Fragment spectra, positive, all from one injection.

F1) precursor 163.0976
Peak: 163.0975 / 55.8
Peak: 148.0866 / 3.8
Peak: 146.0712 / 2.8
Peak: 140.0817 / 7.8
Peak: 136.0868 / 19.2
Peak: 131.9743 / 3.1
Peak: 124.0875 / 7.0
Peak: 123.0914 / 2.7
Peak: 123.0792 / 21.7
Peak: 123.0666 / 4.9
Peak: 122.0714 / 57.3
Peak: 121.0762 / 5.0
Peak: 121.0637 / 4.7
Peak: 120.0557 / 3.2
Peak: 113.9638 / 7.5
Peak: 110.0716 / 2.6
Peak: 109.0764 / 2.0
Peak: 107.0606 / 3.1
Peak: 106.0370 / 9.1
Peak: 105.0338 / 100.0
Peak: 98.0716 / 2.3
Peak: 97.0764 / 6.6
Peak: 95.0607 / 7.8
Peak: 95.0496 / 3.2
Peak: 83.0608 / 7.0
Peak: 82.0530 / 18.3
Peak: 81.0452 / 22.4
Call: Composition C8H11N4+; not identified further. Confidence 1.00. Retention 363 s.
Peaks:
- 81.0452 C4H5N2+ (loss of C4H6N2)
- 83.0608 C4H7N2+ (loss of C4H4N2)
- 95.0607 C5H7N2+ (loss of C3H4N2)
- 97.0764 C5H9N2+ (loss of C3H2N2)
- 121.0762 C7H9N2+ (loss of CH2N2)
- 122.0714 C6H8N3+ (loss of C2H3N)
- 124.0875 C6H10N3+ (loss of C2HN)
- 136.0868 C7H10N3+ (loss of HCN)
- 163.0975 C8H11N4+ (precursor)

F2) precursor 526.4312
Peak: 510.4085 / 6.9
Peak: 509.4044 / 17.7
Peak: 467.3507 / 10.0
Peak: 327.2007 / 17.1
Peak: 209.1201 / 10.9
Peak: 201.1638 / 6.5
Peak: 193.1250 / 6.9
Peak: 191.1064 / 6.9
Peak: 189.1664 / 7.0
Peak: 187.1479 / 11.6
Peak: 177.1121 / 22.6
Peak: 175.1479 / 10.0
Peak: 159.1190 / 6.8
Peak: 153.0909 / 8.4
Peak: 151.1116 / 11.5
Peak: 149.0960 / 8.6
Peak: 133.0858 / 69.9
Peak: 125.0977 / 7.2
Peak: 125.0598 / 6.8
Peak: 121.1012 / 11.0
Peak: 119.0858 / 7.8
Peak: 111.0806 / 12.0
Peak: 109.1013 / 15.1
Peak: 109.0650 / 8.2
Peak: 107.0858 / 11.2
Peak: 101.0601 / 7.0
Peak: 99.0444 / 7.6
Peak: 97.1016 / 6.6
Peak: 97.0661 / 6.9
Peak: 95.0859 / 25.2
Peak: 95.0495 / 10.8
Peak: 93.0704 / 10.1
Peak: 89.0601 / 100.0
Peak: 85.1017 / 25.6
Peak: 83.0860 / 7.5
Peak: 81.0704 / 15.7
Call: Ion C27H60NO8+, likely [M+NH4]+ of C27H56O8; structure open. Class: Organooxygen compounds. Confidence 0.89. Retention 353 s.
Peaks:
- 81.0704 C6H9+
- 83.0860 C6H11+
- 85.1017 C6H13+
- 93.0704 C7H9+
- 95.0495 C6H7O+
- 95.0859 C7H11+
- 97.1016 C7H13+
- 99.0444 C5H7O2+
- 101.0601 C5H9O2+
- 107.0858 C8H11+
- 109.0650 C7H9O+
- 109.1013 C8H13+
- 111.0806 C7H11O+
- 119.0858 C9H11+
- 125.0598 C7H9O2+
- 151.1116 C10H15O+
- 175.1479 C13H19+
- 187.1479 C14H19+
- 191.1064 C12H15O2+
- 201.1638 C15H21+
- 327.2007 C14H31O8+ (loss of C13H29N)
- 509.4044 C27H57O8+ (loss of NH3)
Structure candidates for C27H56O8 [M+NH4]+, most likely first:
- CCCCCCCCCCCCCOCCOCCOCCOCCOCCOCCOCCO: 0.23
- CC(C)CCCCCCCCCCOCCOCCOCCOCCOCCOCCOCCO: 0.08
- something else: 0.69

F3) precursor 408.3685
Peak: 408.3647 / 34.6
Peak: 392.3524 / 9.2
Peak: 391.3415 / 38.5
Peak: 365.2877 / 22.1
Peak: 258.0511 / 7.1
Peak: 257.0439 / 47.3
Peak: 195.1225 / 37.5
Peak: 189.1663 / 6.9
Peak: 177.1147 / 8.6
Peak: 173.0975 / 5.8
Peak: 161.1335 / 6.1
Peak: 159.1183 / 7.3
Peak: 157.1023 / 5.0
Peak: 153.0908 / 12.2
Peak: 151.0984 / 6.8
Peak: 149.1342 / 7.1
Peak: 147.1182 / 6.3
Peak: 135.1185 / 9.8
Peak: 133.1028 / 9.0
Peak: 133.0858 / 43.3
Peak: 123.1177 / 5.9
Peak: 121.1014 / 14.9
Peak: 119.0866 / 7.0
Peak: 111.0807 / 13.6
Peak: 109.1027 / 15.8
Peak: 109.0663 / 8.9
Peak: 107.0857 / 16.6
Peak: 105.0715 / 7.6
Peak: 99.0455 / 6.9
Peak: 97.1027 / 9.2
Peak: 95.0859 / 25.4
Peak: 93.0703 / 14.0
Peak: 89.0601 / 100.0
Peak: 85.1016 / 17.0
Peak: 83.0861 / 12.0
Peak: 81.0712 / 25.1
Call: Best ion formula, uncertain: C22H50NO5+. This ion alone may not settle the call. Confidence 0.70. Retention 362 s.
Peaks:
- 83.0861 C6H11+
- 85.1016 C6H13+
- 93.0703 C7H9+
- 95.0859 C7H11+
- 107.0857 C8H11+
- 111.0807 C7H11O+
- 123.1177 C9H15+
- 161.1335 C12H17+
- 195.1225 C8H19O5+
- 391.3415 C22H47O5+ (loss of NH3)
- 408.3647 C22H50NO5+ (precursor)

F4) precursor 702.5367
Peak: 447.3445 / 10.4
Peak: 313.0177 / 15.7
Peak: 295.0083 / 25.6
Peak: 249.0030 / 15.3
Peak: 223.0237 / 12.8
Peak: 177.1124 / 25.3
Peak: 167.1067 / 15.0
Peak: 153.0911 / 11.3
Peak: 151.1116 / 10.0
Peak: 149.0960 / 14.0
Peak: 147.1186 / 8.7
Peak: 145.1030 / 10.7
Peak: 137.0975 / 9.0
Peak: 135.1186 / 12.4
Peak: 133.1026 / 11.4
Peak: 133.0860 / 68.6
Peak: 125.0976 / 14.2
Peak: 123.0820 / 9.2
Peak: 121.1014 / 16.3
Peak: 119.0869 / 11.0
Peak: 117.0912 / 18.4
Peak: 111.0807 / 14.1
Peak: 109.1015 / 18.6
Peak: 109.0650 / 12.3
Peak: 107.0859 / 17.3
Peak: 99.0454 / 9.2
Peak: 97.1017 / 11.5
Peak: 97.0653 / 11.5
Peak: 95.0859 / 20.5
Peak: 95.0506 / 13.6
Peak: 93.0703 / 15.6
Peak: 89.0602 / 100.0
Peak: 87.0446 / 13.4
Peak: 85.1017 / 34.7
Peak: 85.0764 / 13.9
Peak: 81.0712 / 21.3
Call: Best ion formula, uncertain: C35H76NO12+. Confidence 0.58. Retention 355 s.
Peaks:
- 85.1017 C6H13+
- 87.0446 C4H7O2+
- 89.0602 C4H9O2+
- 93.0703 C7H9+
- 95.0859 C7H11+
- 97.0653 C6H9O+
- 97.1017 C7H13+
- 107.0859 C8H11+
- 109.0650 C7H9O+
- 109.1015 C8H13+
- 111.0807 C7H11O+
- 117.0912 C6H13O2+
- 151.1116 C10H15O+
- 167.1067 C10H15O2+
- 177.1124 C8H17O4+

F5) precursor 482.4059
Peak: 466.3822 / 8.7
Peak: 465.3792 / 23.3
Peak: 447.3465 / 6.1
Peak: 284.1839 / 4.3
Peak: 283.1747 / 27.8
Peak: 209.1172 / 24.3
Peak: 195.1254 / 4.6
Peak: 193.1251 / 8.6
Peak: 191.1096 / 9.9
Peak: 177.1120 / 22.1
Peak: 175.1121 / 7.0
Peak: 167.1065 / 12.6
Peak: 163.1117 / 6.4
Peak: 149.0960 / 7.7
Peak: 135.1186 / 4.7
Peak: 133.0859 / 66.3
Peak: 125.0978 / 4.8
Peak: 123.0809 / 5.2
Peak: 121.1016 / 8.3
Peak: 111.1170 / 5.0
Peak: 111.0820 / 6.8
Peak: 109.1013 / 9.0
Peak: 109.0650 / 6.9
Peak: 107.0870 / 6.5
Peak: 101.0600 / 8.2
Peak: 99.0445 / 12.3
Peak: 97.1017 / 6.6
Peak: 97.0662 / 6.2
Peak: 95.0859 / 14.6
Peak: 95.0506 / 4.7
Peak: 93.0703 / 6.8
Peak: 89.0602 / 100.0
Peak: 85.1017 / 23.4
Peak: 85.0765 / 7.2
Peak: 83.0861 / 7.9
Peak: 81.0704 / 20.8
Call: Ion C25H56NO7+, likely [M+NH4]+ of C25H52O7; structure open. Class: Organooxygen compounds. This scan alone may not settle the call. Confidence 0.88. Retention 356 s.
Peaks:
- 81.0704 C6H9+
- 83.0861 C6H11+
- 85.1017 C6H13+
- 93.0703 C7H9+
- 95.0859 C7H11+
- 97.1017 C7H13+
- 99.0445 C5H7O2+
- 101.0600 C5H9O2+
- 109.0650 C7H9O+
- 109.1013 C8H13+
- 111.1170 C8H15+
- 163.1117 C11H15O+
- 167.1065 C10H15O2+
- 175.1121 C12H15O+
- 209.1172 C12H17O3+
- 283.1747 C12H27O7+ (loss of C13H29N)
- 465.3792 C25H53O7+ (loss of NH3)
Structure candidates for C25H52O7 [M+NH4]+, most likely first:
- CCCCCCCCCCCCCOCCOCCOCCOCCOCCOCCO: 0.29
- CC(C)CCCCCCCCCCOCCOCCOCCOCCOCCOCCO: 0.07
- something else: 0.64

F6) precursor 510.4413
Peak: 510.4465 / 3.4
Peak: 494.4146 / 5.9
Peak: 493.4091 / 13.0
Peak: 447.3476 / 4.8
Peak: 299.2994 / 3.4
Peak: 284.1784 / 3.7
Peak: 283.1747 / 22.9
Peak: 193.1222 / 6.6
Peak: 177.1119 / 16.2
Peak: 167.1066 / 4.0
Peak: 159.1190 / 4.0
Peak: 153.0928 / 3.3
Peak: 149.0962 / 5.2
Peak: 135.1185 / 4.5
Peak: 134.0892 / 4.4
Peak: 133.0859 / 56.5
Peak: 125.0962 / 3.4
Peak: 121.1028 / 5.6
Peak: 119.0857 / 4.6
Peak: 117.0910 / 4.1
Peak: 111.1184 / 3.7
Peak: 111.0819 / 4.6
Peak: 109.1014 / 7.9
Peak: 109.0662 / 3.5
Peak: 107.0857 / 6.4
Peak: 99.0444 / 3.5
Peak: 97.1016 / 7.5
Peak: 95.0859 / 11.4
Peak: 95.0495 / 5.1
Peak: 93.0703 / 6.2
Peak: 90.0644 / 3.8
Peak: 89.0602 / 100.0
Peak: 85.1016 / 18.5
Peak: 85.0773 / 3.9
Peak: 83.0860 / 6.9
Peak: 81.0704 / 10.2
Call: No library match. Formula: undetermined. Fragments with one fitting formula: 109.1014 C8H13+, 107.0857 C8H11+, 97.1016 C7H13+, 95.0859 C7H11+, 95.0495 C6H7O+, 93.0703 C7H9+, 89.0602 C4H9O2+, 85.1016 C6H13+, 83.0860 C6H11+, 81.0704 C6H9+. Retention 353 s.

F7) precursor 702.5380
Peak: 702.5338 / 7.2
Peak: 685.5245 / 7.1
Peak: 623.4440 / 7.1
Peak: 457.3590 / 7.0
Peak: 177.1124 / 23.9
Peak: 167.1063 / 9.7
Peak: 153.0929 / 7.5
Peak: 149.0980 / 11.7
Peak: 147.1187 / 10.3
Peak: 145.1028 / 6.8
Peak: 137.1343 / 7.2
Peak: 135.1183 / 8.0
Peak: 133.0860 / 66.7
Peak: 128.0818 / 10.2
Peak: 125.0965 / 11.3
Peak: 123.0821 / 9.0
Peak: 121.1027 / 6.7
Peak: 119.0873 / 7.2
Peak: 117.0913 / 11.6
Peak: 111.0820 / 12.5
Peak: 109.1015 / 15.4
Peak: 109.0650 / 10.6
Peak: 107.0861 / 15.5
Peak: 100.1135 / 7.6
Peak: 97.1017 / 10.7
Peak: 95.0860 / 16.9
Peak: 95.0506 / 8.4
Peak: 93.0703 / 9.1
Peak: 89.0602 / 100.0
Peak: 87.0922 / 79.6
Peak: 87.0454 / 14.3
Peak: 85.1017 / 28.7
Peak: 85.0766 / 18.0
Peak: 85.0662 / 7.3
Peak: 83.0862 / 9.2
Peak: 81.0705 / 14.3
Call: Best ion formula, uncertain: C35H76NO12+. This scan alone may not settle the call. Confidence 0.73. Retention 363 s.
Peaks:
- 81.0705 C6H9+
- 83.0862 C6H11+
- 85.1017 C6H13+
- 89.0602 C4H9O2+
- 93.0703 C7H9+
- 95.0860 C7H11+
- 97.1017 C7H13+
- 107.0861 C8H11+
- 109.0650 C7H9O+
- 109.1015 C8H13+
- 117.0913 C6H13O2+
- 167.1063 C10H15O2+
- 177.1124 C8H17O4+
- 702.5338 C35H76NO12+ (precursor)
Structure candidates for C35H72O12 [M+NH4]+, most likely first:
- CCCCCCCCCCCCCOCCOCCOCCOCCOCCOCCOCCOCCOCCOCCOCCO: 0.10
- something else: 0.90

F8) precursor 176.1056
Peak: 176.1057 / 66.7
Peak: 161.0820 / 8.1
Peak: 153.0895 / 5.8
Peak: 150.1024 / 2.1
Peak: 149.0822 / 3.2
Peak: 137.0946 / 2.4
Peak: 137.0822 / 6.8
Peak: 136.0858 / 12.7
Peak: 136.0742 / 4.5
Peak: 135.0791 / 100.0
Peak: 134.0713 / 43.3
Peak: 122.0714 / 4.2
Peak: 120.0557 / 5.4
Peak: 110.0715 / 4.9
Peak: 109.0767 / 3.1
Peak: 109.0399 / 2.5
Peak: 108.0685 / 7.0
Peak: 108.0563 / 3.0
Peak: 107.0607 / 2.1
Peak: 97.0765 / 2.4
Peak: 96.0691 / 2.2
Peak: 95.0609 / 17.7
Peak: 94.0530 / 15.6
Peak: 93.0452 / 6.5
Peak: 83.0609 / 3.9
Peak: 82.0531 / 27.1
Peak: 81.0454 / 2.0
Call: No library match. Formula: undetermined. Fragments with one fitting formula: 134.0713 C7H8N3+, 120.0557 C6H6N3+. Retention 362 s.

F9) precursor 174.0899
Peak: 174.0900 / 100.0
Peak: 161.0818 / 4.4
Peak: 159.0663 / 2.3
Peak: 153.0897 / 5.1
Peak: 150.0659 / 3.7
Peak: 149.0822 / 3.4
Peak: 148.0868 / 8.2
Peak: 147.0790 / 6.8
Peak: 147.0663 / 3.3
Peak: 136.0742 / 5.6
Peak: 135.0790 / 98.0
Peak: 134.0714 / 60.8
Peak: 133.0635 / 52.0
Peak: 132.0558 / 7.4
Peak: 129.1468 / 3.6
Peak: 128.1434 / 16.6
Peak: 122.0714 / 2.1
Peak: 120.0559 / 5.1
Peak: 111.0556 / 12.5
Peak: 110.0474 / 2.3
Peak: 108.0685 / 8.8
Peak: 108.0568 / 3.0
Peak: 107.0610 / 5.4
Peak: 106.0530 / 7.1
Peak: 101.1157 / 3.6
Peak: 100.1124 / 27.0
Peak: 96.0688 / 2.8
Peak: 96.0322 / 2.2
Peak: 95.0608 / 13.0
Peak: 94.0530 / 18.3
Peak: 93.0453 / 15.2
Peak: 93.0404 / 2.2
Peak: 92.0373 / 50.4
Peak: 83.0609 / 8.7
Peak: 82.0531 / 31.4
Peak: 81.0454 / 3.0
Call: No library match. Formula: undetermined. Fragments with one fitting formula: 134.0714 C7H8N3+, 107.0610 C6H7N2+, 95.0608 C5H7N2+. Retention 362 s.

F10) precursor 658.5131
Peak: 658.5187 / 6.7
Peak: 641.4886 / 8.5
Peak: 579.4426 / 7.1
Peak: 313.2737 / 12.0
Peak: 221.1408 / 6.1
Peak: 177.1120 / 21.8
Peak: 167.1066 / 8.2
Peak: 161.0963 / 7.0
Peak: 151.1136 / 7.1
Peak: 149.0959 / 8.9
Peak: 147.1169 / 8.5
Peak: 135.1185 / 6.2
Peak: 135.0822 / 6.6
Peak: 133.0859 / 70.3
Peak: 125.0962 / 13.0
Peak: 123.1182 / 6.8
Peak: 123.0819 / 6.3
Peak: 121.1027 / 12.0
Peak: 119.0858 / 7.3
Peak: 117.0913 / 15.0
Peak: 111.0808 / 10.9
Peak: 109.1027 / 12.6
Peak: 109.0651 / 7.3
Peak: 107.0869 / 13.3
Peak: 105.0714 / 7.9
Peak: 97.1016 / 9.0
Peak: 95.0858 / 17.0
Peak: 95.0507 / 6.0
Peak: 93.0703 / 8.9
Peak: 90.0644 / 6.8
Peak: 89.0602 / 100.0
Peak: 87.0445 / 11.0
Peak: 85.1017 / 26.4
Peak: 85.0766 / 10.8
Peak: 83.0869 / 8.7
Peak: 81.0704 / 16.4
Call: Best ion formula, uncertain: C33H72NO11+. Confidence 0.56. Retention 361 s.
Peaks:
- 81.0704 C6H9+
- 85.1017 C6H13+
- 87.0445 C4H7O2+
- 89.0602 C4H9O2+
- 93.0703 C7H9+
- 95.0858 C7H11+
- 97.1016 C7H13+
- 109.0651 C7H9O+
- 111.0808 C7H11O+
- 117.0913 C6H13O2+
- 119.0858 C9H11+
- 147.1169 C11H15+
- 161.0963 C11H13O+
- 167.1066 C10H15O2+
- 177.1120 C8H17O4+
- 313.2737 C19H37O3+
Structure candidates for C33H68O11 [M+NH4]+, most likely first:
- C13-Alcohol-10-ethoxylate, CCCCCCCCCCCCCOCCOCCOCCOCCOCCOCCOCCOCCOCCOCCO: 0.25
- CC(C)CCCCCCCCCCOCCOCCOCCOCCOCCOCCOCCOCCOCCOCCO: 0.03
- something else: 0.72

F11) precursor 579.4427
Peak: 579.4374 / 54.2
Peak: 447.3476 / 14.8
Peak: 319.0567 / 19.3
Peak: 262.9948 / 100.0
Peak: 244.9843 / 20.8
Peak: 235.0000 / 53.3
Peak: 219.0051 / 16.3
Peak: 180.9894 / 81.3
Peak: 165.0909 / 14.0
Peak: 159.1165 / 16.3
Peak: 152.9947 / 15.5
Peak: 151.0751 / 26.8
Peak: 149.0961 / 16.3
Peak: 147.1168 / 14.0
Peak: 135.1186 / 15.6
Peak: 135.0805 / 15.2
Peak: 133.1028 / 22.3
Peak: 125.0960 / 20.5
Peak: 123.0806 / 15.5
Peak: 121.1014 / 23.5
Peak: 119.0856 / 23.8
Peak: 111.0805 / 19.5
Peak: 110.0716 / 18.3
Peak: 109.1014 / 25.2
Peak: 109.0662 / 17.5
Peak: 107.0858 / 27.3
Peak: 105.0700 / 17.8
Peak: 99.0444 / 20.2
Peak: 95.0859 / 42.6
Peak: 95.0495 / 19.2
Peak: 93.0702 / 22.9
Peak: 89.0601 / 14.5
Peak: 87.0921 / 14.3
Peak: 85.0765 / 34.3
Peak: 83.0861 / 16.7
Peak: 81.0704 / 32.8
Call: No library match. Formula: undetermined. Fragments with one fitting formula: 159.1165 C12H15+, 147.1168 C11H15+, 119.0856 C9H11+, 111.0805 C7H11O+, 109.1014 C8H13+, 107.0858 C8H11+, 105.0700 C8H9+, 99.0444 C5H7O2+, 95.0859 C7H11+, 95.0495 C6H7O+, 93.0702 C7H9+, 89.0601 C4H9O2+, 87.0921 C4H11N2+, 85.0765 C4H9N2+, 83.0861 C6H11+, 81.0704 C6H9+. Retention 351 s.

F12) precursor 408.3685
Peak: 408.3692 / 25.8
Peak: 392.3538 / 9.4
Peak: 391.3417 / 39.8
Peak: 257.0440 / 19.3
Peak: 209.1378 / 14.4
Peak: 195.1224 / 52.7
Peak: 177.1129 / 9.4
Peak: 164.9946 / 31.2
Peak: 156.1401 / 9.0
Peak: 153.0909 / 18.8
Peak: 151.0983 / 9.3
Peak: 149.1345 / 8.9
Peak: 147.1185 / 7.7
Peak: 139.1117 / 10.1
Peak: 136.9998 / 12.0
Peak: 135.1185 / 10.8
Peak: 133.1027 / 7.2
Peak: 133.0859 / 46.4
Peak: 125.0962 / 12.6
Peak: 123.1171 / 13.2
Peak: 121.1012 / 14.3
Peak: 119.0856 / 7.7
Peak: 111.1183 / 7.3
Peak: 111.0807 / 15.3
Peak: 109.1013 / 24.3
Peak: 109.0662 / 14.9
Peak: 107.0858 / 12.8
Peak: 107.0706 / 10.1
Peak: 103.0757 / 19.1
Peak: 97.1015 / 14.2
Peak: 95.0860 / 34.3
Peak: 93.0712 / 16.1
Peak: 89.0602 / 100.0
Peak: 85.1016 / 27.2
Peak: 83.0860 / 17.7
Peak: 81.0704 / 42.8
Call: Tentatively 2-[2-[2-(2-tetradecoxyethoxy)ethoxy]ethoxy]ethanol, CCCCCCCCCCCCCCOCCOCCOCCOCCO or a related isomer (C22H46O5, [M+NH4]+). Class: Organooxygen compounds. This scan alone may not settle the call. Confidence 0.63. Retention 350 s.
Peaks:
- 81.0704 C6H9+
- 83.0860 C6H11+
- 85.1016 C6H13+
- 95.0860 C7H11+
- 97.1015 C7H13+
- 103.0757 C5H11O2+
- 107.0706 C4H11O3+
- 107.0858 C8H11+
- 109.1013 C8H13+
- 111.0807 C7H11O+
- 119.0856 C9H11+
- 123.1171 C9H15+
- 139.1117 C9H15O+
- 195.1224 C8H19O5+
- 209.1378 C9H21O5+ (loss of C13H29N)
- 391.3417 C22H47O5+ (loss of NH3)
- 408.3692 C22H50NO5+ (precursor)
Structure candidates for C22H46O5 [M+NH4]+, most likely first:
- 2-[2-[2-(2-tetradecoxyethoxy)ethoxy]ethoxy]ethanol, CCCCCCCCCCCCCCOCCOCCOCCOCCO: 0.63
- something else: 0.37

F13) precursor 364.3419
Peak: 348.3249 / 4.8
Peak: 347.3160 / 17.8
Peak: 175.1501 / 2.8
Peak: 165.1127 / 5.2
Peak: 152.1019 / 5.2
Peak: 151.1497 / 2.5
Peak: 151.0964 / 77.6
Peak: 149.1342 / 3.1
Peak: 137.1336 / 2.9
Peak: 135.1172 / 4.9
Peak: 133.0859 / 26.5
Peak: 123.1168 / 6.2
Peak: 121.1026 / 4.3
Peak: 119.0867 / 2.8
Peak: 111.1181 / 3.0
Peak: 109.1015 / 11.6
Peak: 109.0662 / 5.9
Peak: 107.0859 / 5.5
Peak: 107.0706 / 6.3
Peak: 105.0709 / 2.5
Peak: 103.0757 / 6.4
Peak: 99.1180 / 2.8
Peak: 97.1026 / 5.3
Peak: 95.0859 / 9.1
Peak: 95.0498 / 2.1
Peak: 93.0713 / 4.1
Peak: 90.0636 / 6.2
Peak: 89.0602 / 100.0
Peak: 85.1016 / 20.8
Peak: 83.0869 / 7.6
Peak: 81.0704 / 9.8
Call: Tentatively 2-[2-(2-tetradecoxyethoxy)ethoxy]ethanol, CCCCCCCCCCCCCCOCCOCCOCCO or a related isomer (C20H42O4, [M+NH4]+). Confidence 0.58. Retention 349 s.
Peaks:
- 81.0704 C6H9+
- 85.1016 C6H13+
- 95.0859 C7H11+
- 103.0757 C5H11O2+
- 107.0706 C4H11O3+
- 107.0859 C8H11+
- 109.1015 C8H13+
- 123.1168 C9H15+
- 135.1172 C10H15+
- 151.0964 C6H15O4+
- 165.1127 C7H17O4+ (loss of C13H29N)
- 347.3160 C20H43O4+ (loss of NH3)
Structure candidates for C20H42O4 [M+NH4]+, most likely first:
- 2-[2-(2-tetradecoxyethoxy)ethoxy]ethanol, CCCCCCCCCCCCCCOCCOCCOCCO: 0.58
- something else: 0.42

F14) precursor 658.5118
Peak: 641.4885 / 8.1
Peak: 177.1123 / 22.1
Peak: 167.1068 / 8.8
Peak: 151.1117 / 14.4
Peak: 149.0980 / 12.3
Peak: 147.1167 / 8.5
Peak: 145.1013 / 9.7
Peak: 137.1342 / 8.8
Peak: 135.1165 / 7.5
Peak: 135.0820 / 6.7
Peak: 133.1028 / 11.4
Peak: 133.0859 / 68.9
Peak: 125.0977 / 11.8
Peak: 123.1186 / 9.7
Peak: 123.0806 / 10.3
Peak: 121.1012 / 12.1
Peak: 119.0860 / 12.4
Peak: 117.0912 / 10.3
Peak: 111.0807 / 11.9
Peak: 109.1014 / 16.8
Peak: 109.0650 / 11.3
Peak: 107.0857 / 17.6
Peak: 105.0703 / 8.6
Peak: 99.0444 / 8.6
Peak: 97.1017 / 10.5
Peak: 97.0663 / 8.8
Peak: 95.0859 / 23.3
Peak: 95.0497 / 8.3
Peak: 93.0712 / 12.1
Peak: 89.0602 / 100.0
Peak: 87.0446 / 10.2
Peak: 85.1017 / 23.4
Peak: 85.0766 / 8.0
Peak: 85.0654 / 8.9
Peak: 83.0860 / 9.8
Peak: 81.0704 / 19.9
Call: Best ion formula, uncertain: C33H72NO11+. This scan alone may not settle the call. Confidence 0.63. Retention 354 s.
Peaks:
- 81.0704 C6H9+
- 83.0860 C6H11+
- 85.0654 C5H9O+
- 85.1017 C6H13+
- 87.0446 C4H7O2+
- 89.0602 C4H9O2+
- 95.0497 C6H7O+
- 95.0859 C7H11+
- 97.1017 C7H13+
- 99.0444 C5H7O2+
- 105.0703 C8H9+
- 107.0857 C8H11+
- 109.0650 C7H9O+
- 109.1014 C8H13+
- 111.0807 C7H11O+
- 117.0912 C6H13O2+
- 119.0860 C9H11+
- 135.1165 C10H15+
- 145.1013 C11H13+
- 147.1167 C11H15+
- 151.1117 C10H15O+
- 167.1068 C10H15O2+
- 177.1123 C8H17O4+

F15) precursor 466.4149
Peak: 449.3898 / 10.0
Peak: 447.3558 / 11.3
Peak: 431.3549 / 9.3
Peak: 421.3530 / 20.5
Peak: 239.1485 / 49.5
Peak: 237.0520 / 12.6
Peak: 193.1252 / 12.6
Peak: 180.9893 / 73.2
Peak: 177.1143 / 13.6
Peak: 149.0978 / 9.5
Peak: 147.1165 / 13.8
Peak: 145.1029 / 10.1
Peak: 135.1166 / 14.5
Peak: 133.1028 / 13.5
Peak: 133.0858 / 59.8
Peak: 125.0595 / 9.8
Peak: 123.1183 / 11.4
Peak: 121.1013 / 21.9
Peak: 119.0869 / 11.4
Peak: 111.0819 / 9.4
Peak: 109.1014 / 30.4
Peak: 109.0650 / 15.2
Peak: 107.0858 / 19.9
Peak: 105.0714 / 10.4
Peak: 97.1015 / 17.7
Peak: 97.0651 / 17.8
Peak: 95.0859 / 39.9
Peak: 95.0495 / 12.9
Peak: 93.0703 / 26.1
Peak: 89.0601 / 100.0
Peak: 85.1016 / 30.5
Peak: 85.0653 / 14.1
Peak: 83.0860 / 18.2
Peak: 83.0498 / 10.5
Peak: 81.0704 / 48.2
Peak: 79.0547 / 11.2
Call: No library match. Formula: undetermined. Precursor loses NH3 to 449.3898. Fragments with one fitting formula: 147.1165 C11H15+, 135.1166 C10H15+, 109.1014 C8H13+, 109.0650 C7H9O+, 107.0858 C8H11+, 97.1015 C7H13+, 97.0651 C6H9O+, 95.0859 C7H11+, 95.0495 C6H7O+, 93.0703 C7H9+, 89.0601 C4H9O2+, 85.1016 C6H13+, 85.0653 C5H9O+, 83.0860 C6H11+, 83.0498 C5H7O+, 81.0704 C6H9+, 79.0547 C6H7+. Retention 349 s.

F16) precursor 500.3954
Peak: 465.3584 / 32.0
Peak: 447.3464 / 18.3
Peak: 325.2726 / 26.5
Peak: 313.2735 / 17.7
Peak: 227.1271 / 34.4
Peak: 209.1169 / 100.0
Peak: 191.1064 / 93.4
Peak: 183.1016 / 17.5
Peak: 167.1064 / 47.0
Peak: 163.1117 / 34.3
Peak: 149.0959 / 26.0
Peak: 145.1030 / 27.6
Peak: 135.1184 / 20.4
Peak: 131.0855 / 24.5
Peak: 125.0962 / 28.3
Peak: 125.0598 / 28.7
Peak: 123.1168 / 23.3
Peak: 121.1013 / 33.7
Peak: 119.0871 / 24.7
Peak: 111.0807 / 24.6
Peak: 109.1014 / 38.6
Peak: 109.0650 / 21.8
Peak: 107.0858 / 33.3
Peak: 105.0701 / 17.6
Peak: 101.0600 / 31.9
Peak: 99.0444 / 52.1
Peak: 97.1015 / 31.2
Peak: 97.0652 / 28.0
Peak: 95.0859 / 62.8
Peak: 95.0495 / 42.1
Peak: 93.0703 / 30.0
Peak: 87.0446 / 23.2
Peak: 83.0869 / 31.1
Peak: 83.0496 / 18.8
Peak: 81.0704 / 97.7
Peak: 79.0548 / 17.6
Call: Ion C28H54NO6+, likely [M+NH4]+ of C28H50O6; structure open. Confidence 0.76. Retention 352 s.
Peaks:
- 79.0548 C6H7+
- 81.0704 C6H9+
- 83.0496 C5H7O+
- 87.0446 C4H7O2+
- 93.0703 C7H9+
- 95.0495 C6H7O+
- 95.0859 C7H11+
- 97.0652 C6H9O+
- 97.1015 C7H13+
- 99.0444 C5H7O2+
- 101.0600 C5H9O2+
- 105.0701 C8H9+
- 107.0858 C8H11+
- 109.0650 C7H9O+
- 109.1014 C8H13+
- 111.0807 C7H11O+
- 123.1168 C9H15+
- 125.0598 C7H9O2+
- 131.0855 C10H11+
- 163.1117 C11H15O+
- 167.1064 C10H15O2+
- 183.1016 C10H15O3+
- 191.1064 C12H15O2+
- 209.1169 C12H17O3+
- 227.1271 C12H19O4+
- 313.2735 C19H37O3+ (loss of C9H17NO3)
- 325.2726 C20H37O3+ (loss of C8H17NO3)
- 447.3464 C28H47O4+ (loss of 2 H2O + NH3)
- 465.3584 C28H49O5+ (loss of H2O + NH3)

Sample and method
Source given for the study: drinking fountain
Acquired on: Q Exactive
Preparation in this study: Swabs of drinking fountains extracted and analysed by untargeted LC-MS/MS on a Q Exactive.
Material: drinking fountain swab
Setting: public drinking fountain
Project: Wide MS Course Human Habitat Group 5
